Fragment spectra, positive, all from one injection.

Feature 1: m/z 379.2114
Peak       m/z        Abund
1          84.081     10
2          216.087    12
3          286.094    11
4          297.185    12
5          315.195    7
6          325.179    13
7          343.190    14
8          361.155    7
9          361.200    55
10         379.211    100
Neutral losses: 2 H2O to 343.190, 3 H2O to 325.179, CH2O2 + H2O to 315.195. Small ions: 84.081 C5H10N+. Often a marker: 84.081 (lysine or pipecolate immonium); isomers are possible. Retention time: 502 s.

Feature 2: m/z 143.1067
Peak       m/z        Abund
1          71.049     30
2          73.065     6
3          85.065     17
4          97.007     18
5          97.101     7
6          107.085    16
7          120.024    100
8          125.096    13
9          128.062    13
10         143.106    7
Ion formula C8H15O2+; adduct and structure open. A better scan would help confirm this. Retention time: 503 s.

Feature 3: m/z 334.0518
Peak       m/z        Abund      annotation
1          74.006     15         C2H4NS+
2          153.999    62         C3H8NO2S2+
3          177.999    29         C5H8NO2S2+
4          181.061    100        C8H9N2O3+
5          191.107    10
6          213.033    20         C8H9N2O3S+
7          215.048    18         C8H11N2O3S+
8          223.021    17         C6H11N2O3S2+
9          288.047    22         C10H14N3O3S2+ (loss of CH2O2)
10         334.053    25         precursor
Best ion formula, uncertain: C11H16N3O5S2+. (p = 0.55). Retention time: 504 s.

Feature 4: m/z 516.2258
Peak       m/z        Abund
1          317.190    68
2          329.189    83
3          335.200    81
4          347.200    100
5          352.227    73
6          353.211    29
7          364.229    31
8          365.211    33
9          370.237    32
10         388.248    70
Unassigned. Retention time: 505 s.

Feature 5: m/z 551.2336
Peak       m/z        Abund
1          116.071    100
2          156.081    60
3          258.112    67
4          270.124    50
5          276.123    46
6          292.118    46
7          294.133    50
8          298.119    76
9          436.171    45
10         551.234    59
Ranked ion formulas (unconfirmed): C25H35N4O10+ (100% of fragment height). Small ions: 156.081 C11H10N+, 116.071 C5H10NO2+. Retention time: 505 s.

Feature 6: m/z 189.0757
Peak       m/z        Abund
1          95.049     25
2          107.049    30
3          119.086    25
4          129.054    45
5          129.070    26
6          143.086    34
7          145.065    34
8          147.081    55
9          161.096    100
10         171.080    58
Ion formula C8H13O5+; adduct and structure open. A better scan would help confirm this. Retention time: 506 s.

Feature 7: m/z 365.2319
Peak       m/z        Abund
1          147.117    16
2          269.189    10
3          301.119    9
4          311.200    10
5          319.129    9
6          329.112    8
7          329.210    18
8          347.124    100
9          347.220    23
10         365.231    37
Likely formula C21H32O5 ([M+H]+, ion C21H33O5+). Retention time: 508 s.

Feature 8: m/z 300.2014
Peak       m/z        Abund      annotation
1          60.081     27
2          70.065     47
3          85.028     61         C4H5O2+
4          89.060     100        C4H9O2+
5          111.080    51         C7H11O+
6          133.086    75         C6H13O3+
7          139.075    80         C8H11O2+
8          169.097    31
9          241.107    37
10         283.174    77         C12H27O7+ (loss of NH3)
Best ion formula, uncertain: C12H30NO7+. (p = 0.77). Retention time: 509 s.

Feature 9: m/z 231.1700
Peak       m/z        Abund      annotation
1          72.081     100        C4H10N+
2          121.065    5          C8H9O+
3          132.102    7          C6H14NO2+ (loss of C5H9NO)
4          171.080    9
5          185.096    24
6          189.090    5
7          203.107    13
8          213.091    11
9          231.170    25         precursor
Tentatively Valylleucine, CC(C)CC(NC(=O)C(N)C(C)C)C(=O)O or a related isomer (C11H22N2O3, [M+H]+). Class: Carboxylic acids and derivatives. (p = 0.58). Retention time: 510 s.
Possible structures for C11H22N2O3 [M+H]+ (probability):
  Valylleucine, CC(C)CC(NC(=O)C(N)C(C)C)C(=O)O (0.45)
  ValylIsoleucine, CCC(C)C(NC(=O)C(N)C(C)C)C(=O)O (0.08)
  other (0.47)

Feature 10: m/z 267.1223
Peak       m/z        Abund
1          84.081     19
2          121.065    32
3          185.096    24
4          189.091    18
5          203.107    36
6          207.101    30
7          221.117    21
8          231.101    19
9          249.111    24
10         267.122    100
Neutral losses: CH2O2 to 221.117, C2H4O2 to 207.101, CH2O2 + H2O to 203.107, C6H10O4 to 121.065. Small ions: 121.065 C8H9O+, 84.081 C5H10N+. Often a marker: 84.081 (lysine or pipecolate immonium); isomers are possible. Retention time: 510 s.

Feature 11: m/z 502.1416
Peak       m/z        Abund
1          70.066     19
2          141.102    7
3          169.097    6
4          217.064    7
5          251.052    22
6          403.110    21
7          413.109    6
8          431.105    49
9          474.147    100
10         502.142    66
Neutral losses: CO to 474.147. Small ions: 169.097 C8H13N2O2+, 141.102 C7H13N2O+. Retention time: 510 s.

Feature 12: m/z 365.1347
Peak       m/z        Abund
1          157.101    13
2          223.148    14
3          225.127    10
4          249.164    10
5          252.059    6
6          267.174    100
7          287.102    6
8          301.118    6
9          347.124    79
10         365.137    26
Ranked ion formulas (unconfirmed): C20H26ClO2S+ (85% of fragment height). Neutral losses: H2O to 347.124. Small ions: 157.101 C12H13+. Retention time: 512 s.

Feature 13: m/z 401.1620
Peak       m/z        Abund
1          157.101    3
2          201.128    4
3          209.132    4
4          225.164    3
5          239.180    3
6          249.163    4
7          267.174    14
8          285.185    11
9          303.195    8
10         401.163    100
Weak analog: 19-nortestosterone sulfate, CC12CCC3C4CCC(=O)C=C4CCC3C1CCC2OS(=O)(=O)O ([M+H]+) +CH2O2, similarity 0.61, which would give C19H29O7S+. Small ions: 157.101 C12H13+. Retention time: 513 s.

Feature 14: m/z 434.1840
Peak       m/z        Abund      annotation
1          213.127    22         C15H17O+
2          231.137    19         C15H19O2+
3          241.122    19         C16H17O2+
4          259.133    46         C16H19O3+
5          277.143    100        C16H21O4+
6          291.153    12
7          295.154    16         C16H23O5+
8          313.163    16         C16H25O6+
9          416.172    18
10         434.185    54         precursor
Best ion formula, uncertain: C19H32NO8S+. (p = 0.57). Retention time: 513 s.

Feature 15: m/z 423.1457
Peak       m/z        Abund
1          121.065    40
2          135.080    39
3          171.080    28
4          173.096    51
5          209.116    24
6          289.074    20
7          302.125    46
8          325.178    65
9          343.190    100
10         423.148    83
Neutral losses: SO3 to 343.190. Small ions: 135.080 C9H11O+, 121.065 C8H9O+. Retention time: 514 s.

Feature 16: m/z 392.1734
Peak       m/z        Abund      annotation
1          122.027    19         C3H8NO2S+
2          189.128    14         C13H17O+
3          207.138    16         C13H19O2+
4          217.122    100        C14H17O2+
5          235.132    56         C14H19O3+
6          253.143    31         C14H21O4+
7          338.141    16         C17H24NO4S+ (loss of 3 H2O)
8          356.152    19         C17H26NO5S+ (loss of 2 H2O)
9          374.162    21         C17H28NO6S+ (loss of H2O)
10         392.173    62         precursor
Best ion formula, uncertain: C17H30NO7S+. (p = 0.89). Retention time: 514 s.

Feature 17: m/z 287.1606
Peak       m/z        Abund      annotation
1          99.080     85         C6H11O+
2          101.071    22         C4H9N2O+
3          123.080    42         C8H11O+
4          129.066    55         C5H9N2O2+
5          130.050    100        C5H8NO3+
6          141.091    47         C8H13O2+
7          147.076    67         C5H11N2O3+
8          158.117    43         C8H16NO2+
9          269.149    24         C13H21N2O4+ (loss of H2O)
10         287.162    47         precursor
Likely formula C13H22N2O5 ([M+H]+, ion C13H23N2O5+). Class: Carboxylic acids and derivatives. (p = 0.80). Retention time: 515 s.

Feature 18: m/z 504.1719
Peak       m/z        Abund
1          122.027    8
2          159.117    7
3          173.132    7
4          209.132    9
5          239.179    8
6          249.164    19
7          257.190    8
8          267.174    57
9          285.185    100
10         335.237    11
Small ions: 173.132 C13H17+, 159.117 C12H15+. Retention time: 515 s.

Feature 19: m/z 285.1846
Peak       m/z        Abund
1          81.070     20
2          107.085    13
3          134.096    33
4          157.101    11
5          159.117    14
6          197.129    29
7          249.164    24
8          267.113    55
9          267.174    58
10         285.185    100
Neutral losses: H2O to 267.174, 2 H2O to 249.164. Small ions: 159.117 C12H15+, 157.101 C12H13+, 134.096 C9H12N+, 107.085 C8H11+, 81.070 C6H9+. Retention time: 515 s.

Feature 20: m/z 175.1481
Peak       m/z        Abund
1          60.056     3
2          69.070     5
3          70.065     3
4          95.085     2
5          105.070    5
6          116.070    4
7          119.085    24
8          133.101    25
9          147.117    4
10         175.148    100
Neutral losses: C2H4 to 147.117, C3H6 to 133.101, C4H8 to 119.085. Small ions: 147.117 C11H15+, 133.101 C10H13+, 119.085 C9H11+, 105.070 C8H9+, 95.085 C7H11+, 69.070 C5H9+. Retention time: 516 s.

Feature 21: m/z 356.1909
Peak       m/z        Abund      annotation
1          103.039    100        C4H7O3+
2          103.075    19         C5H11O2+
3          147.065    15         C6H11O4+
4          163.097    11         C7H15O4+
5          191.091    21         C8H15O5+
6          207.123    9          C9H19O5+
7          235.118    12         C10H19O6+
8          265.128    78         C11H21O7+ (loss of C3H9NO2)
9          311.134    27         C12H23O9+ (loss of C2H7N)
10         356.192    44         precursor
Tentatively CCOC(=O)COCCOCCOCCOCCOCC(=O)O (C14H26O9, [M+NH4]+). Class: Carboxylic acids and derivatives. (p = 0.70). Retention time: 517 s.
Possible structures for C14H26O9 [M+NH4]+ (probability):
  CCOC(=O)COCCOCCOCCOCCOCC(=O)O (0.70)
  other (0.30)

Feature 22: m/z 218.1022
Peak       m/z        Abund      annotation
1          72.081     100        C4H10N+ valine immonium
2          73.029     6          C3H5O2+
3          92.079     7
4          101.023    45         C4H5O3+ (*C(=O)CCC(=O)O)
5          118.086    36         C5H12NO2+ (*NC(C(=O)O)C(C)C)
6          154.086    70         C8H12NO2+ (loss of CH2O2 + H2O)
7          172.097    57         C8H14NO3+ (loss of CH2O2)
8          200.092    38         C9H14NO4+ (loss of H2O)
9          218.106    10
[M+H]+ of C9H15NO5, probably 2-(3-carboxypropanoylamino)-3-methylbutanoic acid, CC(C)C(NC(=O)CCC(=O)O)C(=O)O. Class: Carboxylic acids and derivatives. (p = 0.72). Retention time: 518 s.
Possible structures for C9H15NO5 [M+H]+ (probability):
  2-(3-carboxypropanoylamino)-3-methylbutanoic acid, CC(C)C(NC(=O)CCC(=O)O)C(=O)O (0.72)
  other (0.28)

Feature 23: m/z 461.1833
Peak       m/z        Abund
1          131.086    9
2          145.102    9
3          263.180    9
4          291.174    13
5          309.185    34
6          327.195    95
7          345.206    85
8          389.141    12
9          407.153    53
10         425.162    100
Ranked ion formulas (unconfirmed): C24H30ClN2O5+ (97% of fragment height). Neutral losses: 2 H2O to 425.162, 3 H2O to 407.153. Small ions: 145.102 C11H13+, 131.086 C10H11+. Retention time: 518 s.

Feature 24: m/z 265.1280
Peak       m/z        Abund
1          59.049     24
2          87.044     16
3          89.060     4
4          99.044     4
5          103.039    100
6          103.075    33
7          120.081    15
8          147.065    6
Ranked ion formulas (unconfirmed): C11H21O7+ (79% of fragment height). Top candidate: [M+H]+ of C11H20O7. Assuming C11H21O7+: assigned ions: 147.065 C6H11O4+, 103.075 C5H11O2+, 103.039 C4H7O3+, 99.044 C5H7O2+, 89.060 C4H9O2+, 87.044 C4H7O2+, 59.049 C3H7O+. Neutral losses: C6H10O5 to 103.075. Retention time: 520 s.

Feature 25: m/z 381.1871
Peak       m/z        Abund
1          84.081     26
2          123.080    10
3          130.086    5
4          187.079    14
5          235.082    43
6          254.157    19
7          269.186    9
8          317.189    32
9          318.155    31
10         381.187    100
Ranked ion formulas (unconfirmed): C16H33N2O4S2+ (86% of fragment height). Top candidate: [M+H]+ of C16H32N2O4S2. Assuming C16H33N2O4S2+: fragments: 318.155 C15H28NO2S2+, 317.189 C15H29N2O3S+, 269.186 C14H25N2O3+, 254.157 C14H24NOS+, 235.082 C10H19O2S2+, 187.079 C9H15O2S+, 130.086 C6H12NO2+, 123.080 C8H11O+, 84.081 C5H10N+. Retention time: 521 s.

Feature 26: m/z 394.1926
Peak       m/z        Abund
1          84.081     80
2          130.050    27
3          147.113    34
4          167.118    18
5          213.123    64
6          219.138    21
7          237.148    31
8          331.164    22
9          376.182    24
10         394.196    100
Neutral losses: H2O to 376.182. Small ions: 167.118 C9H15N2O+, 147.113 C6H15N2O2+, 130.050 C5H8NO3+, 84.081 C5H10N+. Often a marker: 84.081 (lysine or pipecolate immonium); isomers are possible. Retention time: 521 s.

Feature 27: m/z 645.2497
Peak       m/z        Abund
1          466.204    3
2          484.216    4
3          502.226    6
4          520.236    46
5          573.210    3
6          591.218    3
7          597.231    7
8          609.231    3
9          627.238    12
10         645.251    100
Ranked ion formulas (unconfirmed): C29H45N2O10S2+ (97% of fragment height). Neutral losses: H2O to 627.238. Retention time: 521 s.

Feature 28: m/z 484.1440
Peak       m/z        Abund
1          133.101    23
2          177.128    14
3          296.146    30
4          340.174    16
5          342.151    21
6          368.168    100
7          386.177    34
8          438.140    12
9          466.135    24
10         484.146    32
Neutral losses: CH2O2 to 438.140. Small ions: 133.101 C10H13+. Retention time: 521 s.

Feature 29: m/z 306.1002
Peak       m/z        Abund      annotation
1          107.086    36         C8H11+
2          122.027    20         C3H8NO2S+
3          126.022    51         C2H8NO3S+
4          135.080    60         C9H11O+
5          149.096    17         C10H13O+
6          153.091    100        C9H13O2+
7          167.107    13         C10H15O2+
8          260.095    16         C11H18NO4S+ (loss of CH2O2)
9          288.089    18         C12H18NO5S+ (loss of H2O)
10         288.125    12
Likely formula C12H19NO6S ([M+H]+, ion C12H20NO6S+). (p = 0.82). Retention time: 521 s.

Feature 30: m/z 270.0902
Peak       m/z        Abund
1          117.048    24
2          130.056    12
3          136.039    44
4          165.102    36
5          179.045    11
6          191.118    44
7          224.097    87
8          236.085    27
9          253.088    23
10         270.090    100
Ranked ion formulas (unconfirmed): C11H16N3O3S+ (97% of fragment height). Top candidate: [M+H]+ of C11H15N3O3S. Assuming C11H16N3O3S+: assigned ions: 191.118 C11H15N2O+, 179.045 C8H7N2O3+, 165.102 C9H13N2O+, 136.039 C7H6NO2+, 117.048 C4H9N2S+. Retention time: 522 s.

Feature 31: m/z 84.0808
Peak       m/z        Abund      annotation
1          54.945     22
2          56.050     87         C3H6N+ (loss of C2H4)
3          84.081     100        precursor
Likely formula C5H9N ([M+H]+, ion C5H10N+). A better scan would help confirm this. (p = 0.90). Retention time: 523 s.
Possible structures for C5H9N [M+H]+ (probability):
  Pentanenitrile, CCCCC#N (0.29)
  2-Methylbutyronitrile, CCC(C)C#N (0.04)
  other (0.67)

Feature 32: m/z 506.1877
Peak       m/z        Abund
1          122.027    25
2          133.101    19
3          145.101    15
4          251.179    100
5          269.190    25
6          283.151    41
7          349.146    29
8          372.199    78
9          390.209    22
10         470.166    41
Neutral losses: 2 H2O to 470.166. Small ions: 145.101 C11H13+, 133.101 C10H13+. Retention time: 523 s.

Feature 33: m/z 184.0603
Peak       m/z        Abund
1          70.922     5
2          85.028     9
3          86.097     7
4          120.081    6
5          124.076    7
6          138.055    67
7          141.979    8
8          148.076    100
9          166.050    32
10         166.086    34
Best ion formula, uncertain: C8H10NO4+. Retention time: 526 s.

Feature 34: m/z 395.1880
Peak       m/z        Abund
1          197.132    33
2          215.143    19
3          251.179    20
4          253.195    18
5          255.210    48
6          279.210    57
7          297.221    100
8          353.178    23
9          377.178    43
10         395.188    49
Best ion formula, uncertain: C15H32NaO10+. This ion alone may not settle the call. Much of the strong signal is not assigned to this ion. Retention time: 527 s.

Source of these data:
Species: Homo sapiens
Method: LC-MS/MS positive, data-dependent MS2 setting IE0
Material: meconium
Title: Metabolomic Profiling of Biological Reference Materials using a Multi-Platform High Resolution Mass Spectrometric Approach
Tags: Metabolomics, Biofluid
MassIVE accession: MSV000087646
